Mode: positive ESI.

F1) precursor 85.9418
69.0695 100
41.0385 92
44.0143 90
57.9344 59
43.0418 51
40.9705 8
No formula scored well. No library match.

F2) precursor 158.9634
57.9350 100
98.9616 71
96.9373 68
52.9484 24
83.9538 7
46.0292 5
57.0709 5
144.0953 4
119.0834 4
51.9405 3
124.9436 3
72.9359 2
Reads as inorganic or metal-containing ion. Confidence 0.80.

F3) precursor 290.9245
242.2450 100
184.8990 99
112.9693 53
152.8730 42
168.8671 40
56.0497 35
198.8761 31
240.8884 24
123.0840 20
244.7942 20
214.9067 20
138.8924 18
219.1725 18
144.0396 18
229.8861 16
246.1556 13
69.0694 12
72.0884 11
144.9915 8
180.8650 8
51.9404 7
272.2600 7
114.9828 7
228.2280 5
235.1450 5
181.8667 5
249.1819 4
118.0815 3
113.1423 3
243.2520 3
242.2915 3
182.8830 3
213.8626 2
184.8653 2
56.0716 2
Small ions: 69.0694 C5H9+, 56.0497 C3H6N+. No formula scored well. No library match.

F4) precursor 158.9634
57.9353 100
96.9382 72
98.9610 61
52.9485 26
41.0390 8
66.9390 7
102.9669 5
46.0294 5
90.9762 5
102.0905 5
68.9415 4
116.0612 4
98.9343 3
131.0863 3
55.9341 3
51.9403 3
Reads as inorganic or metal-containing ion. Confidence 0.80.

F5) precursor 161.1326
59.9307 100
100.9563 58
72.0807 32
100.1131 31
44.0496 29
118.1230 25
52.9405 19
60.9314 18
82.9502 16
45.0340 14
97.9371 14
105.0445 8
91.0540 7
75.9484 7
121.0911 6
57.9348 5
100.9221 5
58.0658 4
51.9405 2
Small ions: 91.0540 C7H7+. No formula scored well. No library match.

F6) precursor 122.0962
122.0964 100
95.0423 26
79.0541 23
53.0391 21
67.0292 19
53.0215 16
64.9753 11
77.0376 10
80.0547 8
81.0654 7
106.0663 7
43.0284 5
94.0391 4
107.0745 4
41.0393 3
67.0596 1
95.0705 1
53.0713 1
The ion is C8H12N+.

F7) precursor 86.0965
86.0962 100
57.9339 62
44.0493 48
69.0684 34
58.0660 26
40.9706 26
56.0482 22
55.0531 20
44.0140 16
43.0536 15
Mass differences fit C2H4 to 58.0660, CH5N to 55.0531, C3H6 to 44.0493. Small ions: 44.0493 C2H6N+. No formula scored well. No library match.

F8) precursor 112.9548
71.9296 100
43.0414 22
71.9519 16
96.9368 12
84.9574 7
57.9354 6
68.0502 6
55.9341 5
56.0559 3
Reads as inorganic or metal-containing ion. Confidence 0.80.

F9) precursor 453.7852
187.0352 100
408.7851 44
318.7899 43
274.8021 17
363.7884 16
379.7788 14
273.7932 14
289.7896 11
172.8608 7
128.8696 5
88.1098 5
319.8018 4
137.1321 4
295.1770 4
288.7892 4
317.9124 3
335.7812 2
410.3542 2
Reads as inorganic or metal-containing ion. Confidence 0.80.

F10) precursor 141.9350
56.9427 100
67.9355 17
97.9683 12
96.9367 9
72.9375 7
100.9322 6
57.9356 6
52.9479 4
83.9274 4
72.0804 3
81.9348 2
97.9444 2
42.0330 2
Reads as inorganic or metal-containing ion. Confidence 0.80.

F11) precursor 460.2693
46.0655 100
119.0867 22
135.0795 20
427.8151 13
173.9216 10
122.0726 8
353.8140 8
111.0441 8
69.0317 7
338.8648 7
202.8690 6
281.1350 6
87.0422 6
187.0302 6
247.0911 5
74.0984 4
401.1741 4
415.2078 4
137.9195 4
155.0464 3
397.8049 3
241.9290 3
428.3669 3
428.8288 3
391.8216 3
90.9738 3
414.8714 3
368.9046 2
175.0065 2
Best ion formula, uncertain: C26H38NO6+. Confidence 0.63.
Peak assignments: 46.0655 = C2H8N+; 111.0441 = C6H7O2+; 135.0795 = C9H11O+

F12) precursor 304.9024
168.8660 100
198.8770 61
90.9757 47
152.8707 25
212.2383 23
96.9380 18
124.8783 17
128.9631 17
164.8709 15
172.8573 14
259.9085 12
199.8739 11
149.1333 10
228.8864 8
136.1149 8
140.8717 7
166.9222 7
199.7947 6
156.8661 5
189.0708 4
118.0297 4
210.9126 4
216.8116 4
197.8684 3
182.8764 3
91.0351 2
Reads as inorganic or metal-containing ion. Confidence 0.80.

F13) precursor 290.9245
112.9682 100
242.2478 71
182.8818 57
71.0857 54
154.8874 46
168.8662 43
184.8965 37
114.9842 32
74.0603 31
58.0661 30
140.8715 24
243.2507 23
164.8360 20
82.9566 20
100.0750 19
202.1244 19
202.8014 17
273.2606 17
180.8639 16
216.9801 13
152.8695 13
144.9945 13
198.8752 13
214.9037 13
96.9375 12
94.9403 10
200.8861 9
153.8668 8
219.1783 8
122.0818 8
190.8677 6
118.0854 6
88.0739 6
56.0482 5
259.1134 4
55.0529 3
Small ions: 74.0603 C3H8NO+, 71.0857 C5H11+. No formula scored well. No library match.

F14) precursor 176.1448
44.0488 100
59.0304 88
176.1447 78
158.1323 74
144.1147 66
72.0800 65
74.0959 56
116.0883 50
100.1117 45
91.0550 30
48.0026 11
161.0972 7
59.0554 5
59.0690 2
Small ions: 100.1117 C6H14N+, 74.0959 C4H12N+. No formula scored well. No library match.

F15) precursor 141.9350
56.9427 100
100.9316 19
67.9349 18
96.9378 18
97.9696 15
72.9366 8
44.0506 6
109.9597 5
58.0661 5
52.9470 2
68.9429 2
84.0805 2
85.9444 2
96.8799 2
Reads as inorganic or metal-containing ion. Confidence 0.80.

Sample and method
Sample origin: Homo sapiens
Mass spectrometer: 6545 Q-TOF LC/MS
Project: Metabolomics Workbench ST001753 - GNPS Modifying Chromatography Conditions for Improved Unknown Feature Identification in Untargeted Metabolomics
Tags: GNPS
